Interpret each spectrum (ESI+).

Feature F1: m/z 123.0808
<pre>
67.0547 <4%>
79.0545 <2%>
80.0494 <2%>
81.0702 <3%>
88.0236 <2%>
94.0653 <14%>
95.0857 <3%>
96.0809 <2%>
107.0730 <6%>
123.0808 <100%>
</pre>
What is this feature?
C8H11O+; most likely C8H10O as [M+H]+. No structure assigned. It comes off at 141 s.

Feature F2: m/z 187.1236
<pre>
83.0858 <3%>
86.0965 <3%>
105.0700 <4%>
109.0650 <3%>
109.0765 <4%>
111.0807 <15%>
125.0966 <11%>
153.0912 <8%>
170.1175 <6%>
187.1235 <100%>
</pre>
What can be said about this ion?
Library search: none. No confident formula. Mass differences fit C6H6 to 109.0765. Fragments with one fitting formula: 109.0765 C6H9N2+, 105.0700 C8H9+, 83.0858 C6H11+. It comes off at 144 s.

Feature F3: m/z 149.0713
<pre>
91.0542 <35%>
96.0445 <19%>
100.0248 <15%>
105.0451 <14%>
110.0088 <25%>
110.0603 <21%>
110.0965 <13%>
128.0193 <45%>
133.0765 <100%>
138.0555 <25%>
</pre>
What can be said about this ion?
Ion formula probably C8H9N2O+. It comes off at 141 s.

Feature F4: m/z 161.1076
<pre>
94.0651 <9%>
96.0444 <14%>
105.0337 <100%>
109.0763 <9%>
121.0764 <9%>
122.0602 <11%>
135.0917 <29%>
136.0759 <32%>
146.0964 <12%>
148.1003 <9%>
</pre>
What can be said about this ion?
The ion is C10H13N2+. Another ion of the same compound would help confirm this. Much of the strong signal is not assigned to this ion. It comes off at 141 s.

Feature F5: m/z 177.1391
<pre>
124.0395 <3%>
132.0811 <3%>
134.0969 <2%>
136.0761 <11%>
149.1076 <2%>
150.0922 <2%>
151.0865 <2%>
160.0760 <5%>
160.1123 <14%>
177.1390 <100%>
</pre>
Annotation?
C11H17N2+; most likely C11H16N2 as [M+H]+. No structure assigned. Estimated probability 0.87. It comes off at 140 s.

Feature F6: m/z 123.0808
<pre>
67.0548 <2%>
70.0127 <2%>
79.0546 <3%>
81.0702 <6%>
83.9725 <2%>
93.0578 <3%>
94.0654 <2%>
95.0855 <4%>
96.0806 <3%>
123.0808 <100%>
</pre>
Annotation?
C8H11O+; most likely C8H10O as [M+H]+. No structure assigned. This scan alone may not settle the call. Estimated probability 0.92. It comes off at 148 s.

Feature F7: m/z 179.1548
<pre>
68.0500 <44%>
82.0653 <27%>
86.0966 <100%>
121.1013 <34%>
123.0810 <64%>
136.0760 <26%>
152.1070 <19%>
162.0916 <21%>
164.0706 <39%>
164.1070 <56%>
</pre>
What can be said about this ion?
The ion is C11H19N2+. This scan alone may not settle the call. Much of the strong signal is not assigned to this ion. It comes off at 148 s.

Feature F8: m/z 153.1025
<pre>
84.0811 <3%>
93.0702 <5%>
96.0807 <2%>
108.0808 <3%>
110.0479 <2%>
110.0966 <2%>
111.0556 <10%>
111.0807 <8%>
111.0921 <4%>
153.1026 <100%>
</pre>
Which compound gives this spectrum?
C8H13N2O+; most likely C8H12N2O as [M+H]+. No structure assigned. Estimated probability 0.85. It comes off at 147 s.

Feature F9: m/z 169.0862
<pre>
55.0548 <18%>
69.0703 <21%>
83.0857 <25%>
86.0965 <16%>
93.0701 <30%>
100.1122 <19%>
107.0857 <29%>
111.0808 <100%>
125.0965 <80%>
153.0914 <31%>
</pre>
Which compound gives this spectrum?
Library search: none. No confident formula. Mass differences fit CO2 to 125.0965, C3H2O3 to 83.0857. Fragments with one fitting formula: 153.0914 C9H13O2+, 125.0965 C8H13O+, 111.0808 C7H11O+. It comes off at 148 s.

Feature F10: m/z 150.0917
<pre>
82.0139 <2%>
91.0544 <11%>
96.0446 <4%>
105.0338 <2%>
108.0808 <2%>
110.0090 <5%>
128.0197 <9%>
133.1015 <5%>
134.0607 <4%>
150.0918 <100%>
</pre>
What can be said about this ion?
Ion formula probably C9H12NO+. Estimated probability 0.89. It comes off at 147 s.

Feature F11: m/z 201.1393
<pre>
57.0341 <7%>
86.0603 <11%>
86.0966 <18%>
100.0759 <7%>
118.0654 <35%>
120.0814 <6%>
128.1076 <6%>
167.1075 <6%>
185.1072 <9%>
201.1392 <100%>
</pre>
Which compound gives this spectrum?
Ion formula probably C13H17N2+. This scan alone may not settle the call. Estimated probability 0.80. It comes off at 148 s.

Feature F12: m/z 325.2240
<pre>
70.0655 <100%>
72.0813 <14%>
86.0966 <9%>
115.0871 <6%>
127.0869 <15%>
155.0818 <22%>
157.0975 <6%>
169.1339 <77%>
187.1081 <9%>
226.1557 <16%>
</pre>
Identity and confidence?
C16H29N4O3+; most likely C16H28N4O3 as [M+H]+. No structure assigned. Estimated probability 0.86. It comes off at 141 s.

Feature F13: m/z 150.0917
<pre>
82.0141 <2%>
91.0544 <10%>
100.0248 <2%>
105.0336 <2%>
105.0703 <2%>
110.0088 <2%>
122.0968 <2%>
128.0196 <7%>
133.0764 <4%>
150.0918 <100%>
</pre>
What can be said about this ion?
C9H12NO+; most likely C9H11NO as [M+H]+. No structure assigned. Estimated probability 0.76. It comes off at 142 s.
Structure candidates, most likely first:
  Cathinone, CC(N)C(=O)c1ccccc1 as [M+H]+ 0.15
  [hydroxy(phenyl)methylidene]-dimethylazanium, C[N+](C)=C(O)c1ccccc1 as [M+H]+ 0.04
  not listed 0.81

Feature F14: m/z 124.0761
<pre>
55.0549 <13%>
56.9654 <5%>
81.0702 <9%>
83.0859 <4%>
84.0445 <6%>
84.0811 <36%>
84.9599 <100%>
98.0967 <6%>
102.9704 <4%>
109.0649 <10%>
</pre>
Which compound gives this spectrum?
Ion formula probably C7H10NO+. This scan alone may not settle the call. Much of the strong signal is not assigned to this ion. It comes off at 145 s.

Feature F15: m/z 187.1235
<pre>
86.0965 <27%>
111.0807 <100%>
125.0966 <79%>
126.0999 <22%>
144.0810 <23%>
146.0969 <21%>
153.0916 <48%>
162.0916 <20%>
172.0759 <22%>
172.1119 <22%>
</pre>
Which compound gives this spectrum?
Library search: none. No confident formula. Fragments with one fitting formula: 146.0969 C10H12N+, 144.0810 C10H10N+. It comes off at 150 s.

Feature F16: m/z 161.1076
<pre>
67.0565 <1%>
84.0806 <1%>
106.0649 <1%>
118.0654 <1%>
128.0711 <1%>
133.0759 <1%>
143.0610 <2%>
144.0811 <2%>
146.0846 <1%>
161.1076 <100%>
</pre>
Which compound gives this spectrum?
C10H13N2+; most likely C10H12N2 as [M+H]+. No structure assigned. Estimated probability 0.82. It comes off at 141 s.
Structure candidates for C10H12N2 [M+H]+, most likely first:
  3-methyl-1-phenyl-4,5-dihydro-1H-pyrazole, CC1=NN(c2ccccc2)CC1 0.16
  4-methyl-6,7-dihydroquinolin-2-amine, Cc1cc(N)nc2c1=CCCC=2 0.05
  4-azatricyclo[5.3.1.04,11]undeca-1(11),7,9-trien-8-amine, Nc1ccc2c3c1CCN3CC2 0.05
  not listed 0.74

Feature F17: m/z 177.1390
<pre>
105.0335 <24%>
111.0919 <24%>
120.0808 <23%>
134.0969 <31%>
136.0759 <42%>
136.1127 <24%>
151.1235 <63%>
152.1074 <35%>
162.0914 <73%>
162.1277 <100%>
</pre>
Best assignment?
Ion formula probably C11H17N2+. It comes off at 141 s.

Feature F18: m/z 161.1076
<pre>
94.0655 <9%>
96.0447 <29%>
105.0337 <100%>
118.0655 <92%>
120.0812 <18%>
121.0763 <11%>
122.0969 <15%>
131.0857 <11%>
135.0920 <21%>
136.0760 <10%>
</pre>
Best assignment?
C10H13N2+; most likely C10H12N2 as [M+H]+. No structure assigned. This scan alone may not settle the call. Estimated probability 0.76. It comes off at 150 s.

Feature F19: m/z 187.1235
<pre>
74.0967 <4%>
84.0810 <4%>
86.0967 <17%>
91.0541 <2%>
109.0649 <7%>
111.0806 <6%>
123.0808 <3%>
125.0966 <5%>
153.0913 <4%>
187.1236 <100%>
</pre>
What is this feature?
Ion formula probably C12H15N2+. It comes off at 149 s.

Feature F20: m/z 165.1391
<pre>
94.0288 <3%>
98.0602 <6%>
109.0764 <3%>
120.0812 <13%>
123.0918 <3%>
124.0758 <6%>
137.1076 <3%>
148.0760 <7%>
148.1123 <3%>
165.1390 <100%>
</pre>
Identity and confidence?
Ion formula probably C10H17N2+. Estimated probability 0.87. It comes off at 142 s.

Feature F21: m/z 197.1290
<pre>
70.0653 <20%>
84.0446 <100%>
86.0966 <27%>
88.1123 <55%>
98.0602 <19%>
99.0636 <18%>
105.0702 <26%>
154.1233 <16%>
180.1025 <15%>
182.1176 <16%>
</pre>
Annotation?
Ion formula probably C10H17N2O2+. Estimated probability 0.88. It comes off at 151 s.

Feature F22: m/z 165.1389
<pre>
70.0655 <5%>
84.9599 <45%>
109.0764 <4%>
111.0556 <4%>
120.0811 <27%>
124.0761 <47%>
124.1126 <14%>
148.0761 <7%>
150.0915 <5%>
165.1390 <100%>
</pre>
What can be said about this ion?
Ion formula probably C10H17N2+. This scan alone may not settle the call. It comes off at 140 s.

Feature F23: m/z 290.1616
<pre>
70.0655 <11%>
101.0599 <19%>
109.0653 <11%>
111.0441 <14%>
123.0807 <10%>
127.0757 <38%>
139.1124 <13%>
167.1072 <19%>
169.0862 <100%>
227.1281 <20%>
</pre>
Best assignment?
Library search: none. No confident formula. Fragments with one fitting formula: 167.1072 C10H15O2+, 127.0757 C7H11O2+, 101.0599 C5H9O2+. It comes off at 150 s.

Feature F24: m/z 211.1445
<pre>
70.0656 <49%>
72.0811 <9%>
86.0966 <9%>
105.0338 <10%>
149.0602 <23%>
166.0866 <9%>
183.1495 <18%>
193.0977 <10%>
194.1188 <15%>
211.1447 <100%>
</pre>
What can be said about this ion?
[M+H]+ of C11H18N2O2; probably Cyclo(proline-leucine), CC(C)CC1NC(=O)C2CCCN2C1=O or a near isomer. Likely class: Carboxylic acids and derivatives. Estimated probability 0.77. It comes off at 143 s.
Structure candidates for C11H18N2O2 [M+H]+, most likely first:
  Cyclo(proline-leucine), CC(C)CC1NC(=O)C2CCCN2C1=O 0.77
  not listed 0.23

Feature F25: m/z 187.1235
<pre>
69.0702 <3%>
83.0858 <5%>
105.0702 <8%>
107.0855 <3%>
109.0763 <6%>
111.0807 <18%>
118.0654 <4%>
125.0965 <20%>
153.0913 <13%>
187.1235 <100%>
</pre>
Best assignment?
Ion formula probably C12H15N2+. It comes off at 145 s.

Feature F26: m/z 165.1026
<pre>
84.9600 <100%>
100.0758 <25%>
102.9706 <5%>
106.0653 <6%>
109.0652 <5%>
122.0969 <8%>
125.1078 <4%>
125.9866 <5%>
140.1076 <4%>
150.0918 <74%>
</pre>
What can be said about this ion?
The ion is C9H13N2O+. This scan alone may not settle the call. Much of the strong signal is not assigned to this ion. It comes off at 150 s.

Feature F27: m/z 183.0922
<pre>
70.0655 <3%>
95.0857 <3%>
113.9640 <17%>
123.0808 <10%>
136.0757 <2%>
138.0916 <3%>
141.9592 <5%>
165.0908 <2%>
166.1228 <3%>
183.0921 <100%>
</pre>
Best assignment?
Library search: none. No confident formula. Fragments with one fitting formula: 95.0857 C7H11+. It comes off at 149 s.

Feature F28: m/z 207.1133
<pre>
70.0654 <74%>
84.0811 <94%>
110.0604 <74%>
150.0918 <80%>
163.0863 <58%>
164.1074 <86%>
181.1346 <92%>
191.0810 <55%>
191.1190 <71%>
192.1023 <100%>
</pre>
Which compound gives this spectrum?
The ion is C11H15N2O2+. This scan alone may not settle the call. Estimated probability 0.98. It comes off at 143 s.

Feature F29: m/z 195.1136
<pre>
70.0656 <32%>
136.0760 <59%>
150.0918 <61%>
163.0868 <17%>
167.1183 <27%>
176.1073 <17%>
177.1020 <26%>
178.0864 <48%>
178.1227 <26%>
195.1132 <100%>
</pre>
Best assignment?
C10H15N2O2+; most likely C10H14N2O2 as [M+H]+. No structure assigned. Estimated probability 0.83. It comes off at 149 s.
Structure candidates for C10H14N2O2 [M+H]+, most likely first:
  1,7-diazacyclododeca-4,10-diene-2,8-dione, O=C1CC=CCNC(=O)CC=CCN1 0.15
  O=C1C2CCCN2C(=O)C2CCCN12 0.14
  not listed 0.71

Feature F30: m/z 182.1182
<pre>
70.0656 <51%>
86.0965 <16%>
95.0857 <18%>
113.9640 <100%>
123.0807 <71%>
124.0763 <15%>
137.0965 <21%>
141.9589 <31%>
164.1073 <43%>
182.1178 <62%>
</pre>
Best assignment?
C10H16NO2+; most likely C10H15NO2 as [M+H]+. No structure assigned. Estimated probability 0.85. It comes off at 144 s.

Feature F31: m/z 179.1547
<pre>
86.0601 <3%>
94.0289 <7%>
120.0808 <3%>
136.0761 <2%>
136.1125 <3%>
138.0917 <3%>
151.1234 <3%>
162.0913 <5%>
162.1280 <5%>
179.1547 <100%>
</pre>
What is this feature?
Ion formula probably C11H19N2+. It comes off at 144 s.

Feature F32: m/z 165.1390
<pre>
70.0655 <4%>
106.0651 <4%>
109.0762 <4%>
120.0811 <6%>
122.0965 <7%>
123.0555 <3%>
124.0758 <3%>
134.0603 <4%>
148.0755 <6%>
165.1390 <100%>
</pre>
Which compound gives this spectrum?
Ion formula probably C10H17N2+. Estimated probability 0.82. It comes off at 147 s.
Structure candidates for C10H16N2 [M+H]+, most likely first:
  C1=C(C2=NCCCC2)CCCN1 0.11
  not listed 0.89

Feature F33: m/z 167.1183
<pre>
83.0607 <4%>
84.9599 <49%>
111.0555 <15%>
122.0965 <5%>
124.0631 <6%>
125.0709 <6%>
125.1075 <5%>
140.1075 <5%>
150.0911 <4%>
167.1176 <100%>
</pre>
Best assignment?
Ion formula probably C9H15N2O+. It comes off at 145 s.

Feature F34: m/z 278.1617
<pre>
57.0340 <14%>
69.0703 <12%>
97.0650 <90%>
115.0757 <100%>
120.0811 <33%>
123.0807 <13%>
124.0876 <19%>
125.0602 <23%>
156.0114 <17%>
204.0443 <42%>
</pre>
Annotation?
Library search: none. No confident formula. Fragments with one fitting formula: 120.0811 C8H10N+, 115.0757 C6H11O2+, 97.0650 C6H9O+. Possible markers: 120.0811 (phenylalanine immonium). It comes off at 147 s.

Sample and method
Organism: Homo sapiens
Instrument: Q Exactive
Method: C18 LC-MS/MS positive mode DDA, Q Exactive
Treatment: hydrogen peroxide bleaching
Material: tooth crown (enamel and dentin)
Dataset: phase 3 300 human teeth samples
Keywords: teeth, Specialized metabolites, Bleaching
